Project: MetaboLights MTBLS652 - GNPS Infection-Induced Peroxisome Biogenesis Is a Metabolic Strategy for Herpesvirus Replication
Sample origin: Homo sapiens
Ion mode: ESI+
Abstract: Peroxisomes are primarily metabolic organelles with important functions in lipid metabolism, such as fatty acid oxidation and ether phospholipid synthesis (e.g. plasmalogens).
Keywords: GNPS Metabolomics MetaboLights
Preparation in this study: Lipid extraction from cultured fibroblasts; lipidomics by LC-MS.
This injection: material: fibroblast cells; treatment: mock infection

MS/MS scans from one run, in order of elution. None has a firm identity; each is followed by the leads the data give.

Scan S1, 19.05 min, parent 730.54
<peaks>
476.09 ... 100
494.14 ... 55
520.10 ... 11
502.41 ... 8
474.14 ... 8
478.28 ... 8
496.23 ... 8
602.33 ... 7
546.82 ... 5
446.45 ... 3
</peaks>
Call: Best ion formula, uncertain: C40H77NO8P+. This scan alone may not settle the call.

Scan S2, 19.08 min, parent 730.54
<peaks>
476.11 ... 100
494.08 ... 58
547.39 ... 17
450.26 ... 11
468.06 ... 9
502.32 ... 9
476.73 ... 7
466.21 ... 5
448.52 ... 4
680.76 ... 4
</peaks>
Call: Best ion formula, uncertain: C40H77NO8P+. This scan alone may not settle the call.

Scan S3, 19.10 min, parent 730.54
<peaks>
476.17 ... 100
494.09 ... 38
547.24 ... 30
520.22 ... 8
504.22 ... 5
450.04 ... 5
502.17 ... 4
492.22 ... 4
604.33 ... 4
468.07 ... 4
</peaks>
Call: Best ion formula, uncertain: C40H77NO8P+. This scan alone may not settle the call.

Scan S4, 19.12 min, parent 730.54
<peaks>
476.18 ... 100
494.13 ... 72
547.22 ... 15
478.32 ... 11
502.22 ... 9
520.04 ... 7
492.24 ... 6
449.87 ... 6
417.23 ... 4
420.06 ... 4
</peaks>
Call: Best ion formula, uncertain: C40H77NO8P+. This scan alone may not settle the call.

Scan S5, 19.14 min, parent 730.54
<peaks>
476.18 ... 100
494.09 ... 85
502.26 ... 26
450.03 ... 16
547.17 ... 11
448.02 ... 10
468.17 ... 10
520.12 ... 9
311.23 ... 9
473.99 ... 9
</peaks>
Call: Best ion formula, uncertain: C40H77NO8P+. This scan alone may not settle the call.

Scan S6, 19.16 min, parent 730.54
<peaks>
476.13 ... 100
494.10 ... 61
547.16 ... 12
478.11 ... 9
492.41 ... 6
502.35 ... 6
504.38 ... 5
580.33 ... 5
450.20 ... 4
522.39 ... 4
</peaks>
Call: Best ion formula, uncertain: C40H77NO8P+. This scan alone may not settle the call.

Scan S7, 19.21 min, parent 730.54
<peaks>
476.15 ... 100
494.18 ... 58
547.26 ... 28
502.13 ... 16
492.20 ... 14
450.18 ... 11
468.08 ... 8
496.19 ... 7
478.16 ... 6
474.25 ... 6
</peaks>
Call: Best ion formula, uncertain: C40H77NO8P+. This scan alone may not settle the call.

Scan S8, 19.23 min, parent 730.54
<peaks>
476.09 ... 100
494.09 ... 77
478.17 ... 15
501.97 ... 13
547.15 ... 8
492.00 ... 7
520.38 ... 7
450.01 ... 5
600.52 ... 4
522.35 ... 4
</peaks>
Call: Best ion formula, uncertain: C40H77NO8P+. This scan alone may not settle the call.
